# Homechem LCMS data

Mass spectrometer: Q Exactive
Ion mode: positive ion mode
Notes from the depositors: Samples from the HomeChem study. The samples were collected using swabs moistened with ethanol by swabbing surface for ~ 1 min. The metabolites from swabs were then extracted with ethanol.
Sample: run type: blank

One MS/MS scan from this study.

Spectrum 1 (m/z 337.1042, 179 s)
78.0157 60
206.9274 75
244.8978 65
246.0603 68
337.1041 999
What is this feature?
Best ion formula, uncertain: C15H22KO6+. This ion alone may not settle the call.
